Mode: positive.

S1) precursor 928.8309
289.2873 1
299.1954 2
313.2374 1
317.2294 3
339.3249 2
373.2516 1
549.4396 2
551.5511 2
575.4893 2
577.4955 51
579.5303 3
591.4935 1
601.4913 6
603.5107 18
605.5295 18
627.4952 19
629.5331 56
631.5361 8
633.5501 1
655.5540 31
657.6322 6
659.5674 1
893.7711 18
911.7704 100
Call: Best ion formula, uncertain: C59H110NO6+. This scan alone may not settle the call. Much of the strong signal is not assigned to this ion. It comes off at 1688 s.

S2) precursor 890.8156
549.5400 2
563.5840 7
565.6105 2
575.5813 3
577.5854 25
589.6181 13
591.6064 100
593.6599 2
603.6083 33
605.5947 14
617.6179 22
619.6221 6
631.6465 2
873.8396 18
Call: Best ion formula, uncertain: C56H108NO6+. It comes off at 1688 s.

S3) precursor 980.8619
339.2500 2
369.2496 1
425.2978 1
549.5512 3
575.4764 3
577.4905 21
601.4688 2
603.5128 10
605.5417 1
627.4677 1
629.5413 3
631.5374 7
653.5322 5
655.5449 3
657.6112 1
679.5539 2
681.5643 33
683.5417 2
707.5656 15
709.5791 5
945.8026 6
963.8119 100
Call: The ion is C63H114NO6+. Much of the strong signal is not assigned to this ion. It comes off at 1689 s.

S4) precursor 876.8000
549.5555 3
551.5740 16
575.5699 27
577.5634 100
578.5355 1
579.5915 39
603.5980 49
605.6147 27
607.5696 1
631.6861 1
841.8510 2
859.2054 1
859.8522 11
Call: Best ion formula, uncertain: C55H106NO6+. It comes off at 1691 s.

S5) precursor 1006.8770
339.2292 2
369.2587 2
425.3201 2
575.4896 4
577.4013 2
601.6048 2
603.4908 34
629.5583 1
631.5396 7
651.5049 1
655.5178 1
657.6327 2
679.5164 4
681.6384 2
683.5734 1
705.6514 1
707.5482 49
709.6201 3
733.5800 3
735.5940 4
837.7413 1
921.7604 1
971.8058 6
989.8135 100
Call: Best ion formula, uncertain: C65H116NO6+. Much of the strong signal is not assigned to this ion. It comes off at 1691 s.

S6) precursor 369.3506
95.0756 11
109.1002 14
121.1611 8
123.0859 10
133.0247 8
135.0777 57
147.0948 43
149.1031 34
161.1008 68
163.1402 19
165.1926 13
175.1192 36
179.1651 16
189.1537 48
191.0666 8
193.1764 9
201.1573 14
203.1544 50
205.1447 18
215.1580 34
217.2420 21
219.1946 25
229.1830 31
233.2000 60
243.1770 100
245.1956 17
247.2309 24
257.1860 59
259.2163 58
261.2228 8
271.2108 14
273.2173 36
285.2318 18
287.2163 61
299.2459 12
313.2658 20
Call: The ion is C27H45+. This scan alone may not settle the call. Much of the strong signal is not assigned to this ion. It comes off at 1695 s.

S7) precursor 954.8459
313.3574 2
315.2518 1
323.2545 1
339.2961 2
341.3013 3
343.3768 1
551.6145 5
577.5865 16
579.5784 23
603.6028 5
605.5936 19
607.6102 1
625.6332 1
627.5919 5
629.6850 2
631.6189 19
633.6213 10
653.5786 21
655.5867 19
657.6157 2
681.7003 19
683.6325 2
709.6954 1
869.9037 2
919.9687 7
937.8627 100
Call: Best ion formula, uncertain: C61H112NO6+. It comes off at 1696 s.

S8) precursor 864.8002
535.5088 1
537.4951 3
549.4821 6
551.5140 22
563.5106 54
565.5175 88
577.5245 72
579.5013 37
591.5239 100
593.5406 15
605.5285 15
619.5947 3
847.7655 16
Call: Best ion formula, uncertain: C54H106NO6+. This scan alone may not settle the call. It comes off at 1696 s.

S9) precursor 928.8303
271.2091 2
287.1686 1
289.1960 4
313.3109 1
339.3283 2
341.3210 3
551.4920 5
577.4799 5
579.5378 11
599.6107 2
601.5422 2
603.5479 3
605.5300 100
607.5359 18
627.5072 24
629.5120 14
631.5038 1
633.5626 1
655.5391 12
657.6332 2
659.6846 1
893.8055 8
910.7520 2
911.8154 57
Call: Best ion formula, uncertain: C59H110NO6+. Much of the strong signal is not assigned to this ion. It comes off at 1698 s.

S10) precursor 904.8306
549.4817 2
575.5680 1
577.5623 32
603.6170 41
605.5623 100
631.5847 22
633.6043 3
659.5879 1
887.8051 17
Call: Precursor loses NH3 to 887.8051. Best ion formula, uncertain: C57H110NO6+. It comes off at 1700 s.

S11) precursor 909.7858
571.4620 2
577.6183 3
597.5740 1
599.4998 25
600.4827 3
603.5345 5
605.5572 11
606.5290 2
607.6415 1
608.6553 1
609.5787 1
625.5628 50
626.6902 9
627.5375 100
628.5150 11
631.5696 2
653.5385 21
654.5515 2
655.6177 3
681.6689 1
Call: The ion is C57H106NaO6+. This scan alone may not settle the call. It comes off at 1701 s.

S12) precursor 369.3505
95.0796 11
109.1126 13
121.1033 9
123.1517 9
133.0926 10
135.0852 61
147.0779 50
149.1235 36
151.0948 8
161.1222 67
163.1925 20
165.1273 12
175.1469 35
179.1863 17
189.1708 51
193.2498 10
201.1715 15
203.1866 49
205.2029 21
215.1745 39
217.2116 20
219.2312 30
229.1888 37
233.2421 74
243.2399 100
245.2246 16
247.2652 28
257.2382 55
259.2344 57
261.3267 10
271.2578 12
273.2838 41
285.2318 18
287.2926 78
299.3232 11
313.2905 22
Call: The ion is C27H45+. This scan alone may not settle the call. Much of the strong signal is not assigned to this ion. It comes off at 1705 s.

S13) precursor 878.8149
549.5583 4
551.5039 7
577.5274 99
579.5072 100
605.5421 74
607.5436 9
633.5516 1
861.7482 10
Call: The ion is C55H108NO6+. This scan alone may not settle the call. It comes off at 1710 s.

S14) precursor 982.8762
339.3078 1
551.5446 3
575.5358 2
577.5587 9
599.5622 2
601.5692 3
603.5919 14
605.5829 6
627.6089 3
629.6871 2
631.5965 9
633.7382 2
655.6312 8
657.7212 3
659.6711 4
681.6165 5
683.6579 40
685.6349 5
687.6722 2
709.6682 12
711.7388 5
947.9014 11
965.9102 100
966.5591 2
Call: Best ion formula, uncertain: C63H116NO6+. Much of the strong signal is not assigned to this ion. It comes off at 1710 s.

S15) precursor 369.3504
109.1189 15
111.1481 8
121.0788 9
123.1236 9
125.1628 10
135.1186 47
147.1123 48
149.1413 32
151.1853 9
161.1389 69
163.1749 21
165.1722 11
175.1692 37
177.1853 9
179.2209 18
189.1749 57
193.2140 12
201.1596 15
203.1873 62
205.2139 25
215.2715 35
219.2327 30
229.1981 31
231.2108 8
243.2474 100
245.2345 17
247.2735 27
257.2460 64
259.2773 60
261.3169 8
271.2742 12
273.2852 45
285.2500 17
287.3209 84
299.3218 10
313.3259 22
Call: Best ion formula, uncertain: C27H45+. This scan alone may not settle the call. Much of the strong signal is not assigned to this ion. It comes off at 1715 s.

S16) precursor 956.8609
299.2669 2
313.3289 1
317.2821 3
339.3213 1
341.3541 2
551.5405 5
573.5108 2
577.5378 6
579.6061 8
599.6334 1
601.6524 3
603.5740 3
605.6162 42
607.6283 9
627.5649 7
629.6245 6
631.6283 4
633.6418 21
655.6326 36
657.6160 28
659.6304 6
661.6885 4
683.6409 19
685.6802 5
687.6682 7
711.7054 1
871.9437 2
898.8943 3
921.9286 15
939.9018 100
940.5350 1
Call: Best ion formula, uncertain: C61H114NO6+. It comes off at 1716 s.

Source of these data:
Organism or sample type: Homo sapiens
MS platform: LTQ Orbitrap Velos
Study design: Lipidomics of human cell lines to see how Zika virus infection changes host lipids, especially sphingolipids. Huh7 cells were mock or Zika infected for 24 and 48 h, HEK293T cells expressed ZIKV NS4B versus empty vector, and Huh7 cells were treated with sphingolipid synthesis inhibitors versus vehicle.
Treatment: Zika virus infection
Time: 24 h post infection
Material: cultured cells (lipid extract)
Method: positive ion mode lipidomics, LC-MS/MS
Strain: Huh7 cell line
Project: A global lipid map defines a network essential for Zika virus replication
